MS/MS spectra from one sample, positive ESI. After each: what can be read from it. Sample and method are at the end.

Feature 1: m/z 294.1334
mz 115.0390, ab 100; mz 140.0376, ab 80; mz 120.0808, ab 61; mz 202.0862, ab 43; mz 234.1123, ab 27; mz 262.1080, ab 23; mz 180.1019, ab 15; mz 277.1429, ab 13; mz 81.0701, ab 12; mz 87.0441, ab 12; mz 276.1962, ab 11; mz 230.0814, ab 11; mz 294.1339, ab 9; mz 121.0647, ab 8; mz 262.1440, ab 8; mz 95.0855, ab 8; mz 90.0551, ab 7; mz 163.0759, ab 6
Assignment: [M+H]+ of C15H19NO5, probably COC(=O)CCC(=O)NC(Cc1ccccc1)C(=O)OC. Confidence 0.70. RT = 6.8 min.
Fragment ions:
  294.1339 C15H20NO5+ precursor
  262.1080 C14H16NO4+ (loss of CH4O)
  234.1123 C13H16NO3+ (loss of C2H4O2)
  230.0814 C13H12NO3+ (loss of C2H8O2)
  202.0862 C12H12NO2+ (loss of C3H8O3)
  180.1019 C10H14NO2+
  163.0759 C10H11O2+
  121.0647 C8H9O+
  120.0808 C8H10N+ phenylalanine immonium
  115.0390 C5H7O3+
  95.0855 C7H11+
  90.0551 C3H8NO2+
  87.0441 C4H7O2+
  81.0701 C6H9+
Structure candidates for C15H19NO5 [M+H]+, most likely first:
  70% COC(=O)CCC(=O)NC(Cc1ccccc1)C(=O)OC
  30% something else

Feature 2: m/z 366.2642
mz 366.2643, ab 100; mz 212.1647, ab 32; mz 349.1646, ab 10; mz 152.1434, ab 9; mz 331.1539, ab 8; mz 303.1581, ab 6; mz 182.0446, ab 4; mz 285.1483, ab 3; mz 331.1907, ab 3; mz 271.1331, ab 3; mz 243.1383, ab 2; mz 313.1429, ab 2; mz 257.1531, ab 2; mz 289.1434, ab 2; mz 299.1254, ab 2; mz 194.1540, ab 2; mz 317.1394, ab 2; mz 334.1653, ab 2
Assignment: Ion formula probably C21H36NO4+. Confidence 0.87. RT = 7.0 min.
Fragment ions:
  366.2643 C21H36NO4+ precursor
  212.1647 C12H22NO2+
  194.1540 C12H20NO+
  182.0446 C8H8NO4+
  152.1434 C10H18N+

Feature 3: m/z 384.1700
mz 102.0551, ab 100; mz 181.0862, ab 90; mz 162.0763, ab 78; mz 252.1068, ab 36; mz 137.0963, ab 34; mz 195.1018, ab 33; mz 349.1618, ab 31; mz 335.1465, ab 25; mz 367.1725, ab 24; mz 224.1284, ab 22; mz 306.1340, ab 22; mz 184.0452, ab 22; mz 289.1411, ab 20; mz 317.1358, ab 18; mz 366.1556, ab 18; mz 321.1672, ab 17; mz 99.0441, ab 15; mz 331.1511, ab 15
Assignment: By mass alone: 162.0763 C6H12NO4+, 137.0963 C9H13O+, 102.0551 C4H8NO2+, 99.0441 C5H7O2+. RT = 7.3 min

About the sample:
Source given for the study: environmental samples
MS platform: Q Exactive
Extract: solid-phase extraction (PPL)
Material: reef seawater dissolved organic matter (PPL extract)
Setting: coral reef, Moorea
Data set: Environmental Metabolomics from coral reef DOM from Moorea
